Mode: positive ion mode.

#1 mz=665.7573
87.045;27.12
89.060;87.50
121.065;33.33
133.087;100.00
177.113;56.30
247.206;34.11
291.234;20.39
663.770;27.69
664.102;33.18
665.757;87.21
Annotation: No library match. No formula scored well. By mass alone: 121.065 C8H9O+, 89.060 C4H9O2+, 87.045 C4H7O2+. Possible markers: 89.060 (polyethylene glycol unit). RT 6.1 min.

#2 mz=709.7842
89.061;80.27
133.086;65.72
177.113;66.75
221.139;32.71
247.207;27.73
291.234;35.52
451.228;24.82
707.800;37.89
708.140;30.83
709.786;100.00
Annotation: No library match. No formula scored well. RT 6.1 min.

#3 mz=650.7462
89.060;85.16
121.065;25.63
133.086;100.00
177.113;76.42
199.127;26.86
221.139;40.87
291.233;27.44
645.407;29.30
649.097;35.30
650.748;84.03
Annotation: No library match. No formula scored well. By mass alone: 121.065 C8H9O+, 89.060 C4H9O2+. Possible markers: 89.060 (polyethylene glycol unit). RT 6.1 min.

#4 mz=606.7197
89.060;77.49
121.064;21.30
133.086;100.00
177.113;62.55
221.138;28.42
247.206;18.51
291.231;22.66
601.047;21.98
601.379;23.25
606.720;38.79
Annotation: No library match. No formula scored well. By mass alone: 89.060 C4H9O2+. Possible markers: 89.060 (polyethylene glycol unit). RT 6.1 min.

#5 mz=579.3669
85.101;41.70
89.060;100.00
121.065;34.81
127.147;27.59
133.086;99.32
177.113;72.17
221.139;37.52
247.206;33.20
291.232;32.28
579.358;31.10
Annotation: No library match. No formula scored well. By mass alone: 127.147 C9H19+, 121.065 C8H9O+, 89.060 C4H9O2+, 85.101 C6H13+. Possible markers: 89.060 (polyethylene glycol unit). RT 6.2 min.

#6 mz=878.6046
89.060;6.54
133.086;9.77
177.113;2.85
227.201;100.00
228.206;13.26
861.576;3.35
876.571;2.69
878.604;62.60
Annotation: Likely CCCCCCCCCCCC(=O)OCCOCCOCCOCCOCCOCCOCCOCCOCCOCCOCCOCCOCCOCCOCCO or a close isomer (C42H84O17, [M+NH4]+). Likely class: Fatty Acyls. (p = 0.76). RT 6.2 min.
Peak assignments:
  89.060 C4H9O2+
  227.201 C14H27O2+
  878.604 C42H88NO17+ precursor
Chance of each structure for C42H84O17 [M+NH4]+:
  CCCCCCCCCCCC(=O)OCCOCCOCCOCCOCCOCCOCCOCCOCCOCCOCCOCCOCCOCCOCCO 76%
  none of these 24%

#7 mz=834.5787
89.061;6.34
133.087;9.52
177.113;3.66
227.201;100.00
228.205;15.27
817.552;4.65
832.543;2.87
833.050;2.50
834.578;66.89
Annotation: Likely CCCCCCCCCCCC(=O)OCCOCCOCCOCCOCCOCCOCCOCCOCCOCCOCCOCCOCCOCCO or a close isomer (C40H80O16, [M+NH4]+). Likely class: Fatty Acyls. (p = 0.76). RT 6.2 min.
Peak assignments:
  227.201 C14H27O2+
  817.552 C40H81O16+
  834.578 C40H84NO16+ precursor
Chance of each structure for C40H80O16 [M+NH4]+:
  CCCCCCCCCCCC(=O)OCCOCCOCCOCCOCCOCCOCCOCCOCCOCCOCCOCCOCCOCCO 76%
  none of these 24%

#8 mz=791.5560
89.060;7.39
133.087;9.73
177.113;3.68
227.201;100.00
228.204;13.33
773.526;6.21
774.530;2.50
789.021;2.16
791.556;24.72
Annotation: Tentatively CCCCCCCCCCCC(=O)OCCOCCOCCOCCOCCOCCOCCOCCOCCOCCOCCOCCOCCO or a related isomer (C38H76O15, [M+NH4]+). The selected precursor is its M+1 isotope peak. (p = 0.65). RT 6.2 min.

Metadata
Organism: Homo sapiens
MS platform: maXis
Study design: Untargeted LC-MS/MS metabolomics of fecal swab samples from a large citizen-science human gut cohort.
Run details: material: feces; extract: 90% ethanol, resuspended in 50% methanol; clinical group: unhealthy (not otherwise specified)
Study: AmericanGut3K dataset
Tags: Fecal
Repository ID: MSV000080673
